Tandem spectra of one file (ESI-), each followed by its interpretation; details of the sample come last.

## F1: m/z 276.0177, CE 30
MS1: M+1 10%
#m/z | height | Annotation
186.022 | 999 | C7H8NO3S- (loss of C2H2O4)
204.033 | 48 | C7H10NO4S- (loss of C2O3)
230.012 | 438 | C8H8NO5S- (loss of CH2O2)
248.023 | 174 | C8H10NO6S- (loss of CO)
ID: Tentative composition C9H10NO7S-. Estimated probability 0.67. Elutes at 1.2 min.

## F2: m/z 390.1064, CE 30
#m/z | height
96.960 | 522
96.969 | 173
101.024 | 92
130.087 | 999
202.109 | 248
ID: Likely magnesium adduct ion: MgC11H26O11S-. Estimated probability 0.50. The spectrum may be mixed. Elutes at 1.2 min.

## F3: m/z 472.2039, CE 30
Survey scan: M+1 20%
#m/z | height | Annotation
96.960 | 66 | 
101.025 | 90 | C4H5O3-
127.052 | 63 | 
128.035 | 259 | C5H6NO3-
130.087 | 999 | C6H12NO2-
185.057 | 138 | 
202.108 | 272 | C9H16NO4-
256.094 | 78 | 
410.173 | 54 | 
428.190 | 244 | 
ID: Tentative composition C18H34NO13-. Another ion of the same compound would help confirm this. Estimated probability 0.78. Elutes at 1.2 min.

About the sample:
Source: Lacticaseibacillus casei
Mass spectrometer: Thermo Orbitrap Exploris 120
Study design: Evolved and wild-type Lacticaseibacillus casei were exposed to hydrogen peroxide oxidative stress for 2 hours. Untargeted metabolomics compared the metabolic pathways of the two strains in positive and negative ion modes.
Genotype: evolved strain
Material: bacterial cells
Medium: MRS
Dose: 1.5 mM
Treatment: hydrogen peroxide oxidative stress
Method: negative ion mode, reversed phase
Time: 2 hours
Data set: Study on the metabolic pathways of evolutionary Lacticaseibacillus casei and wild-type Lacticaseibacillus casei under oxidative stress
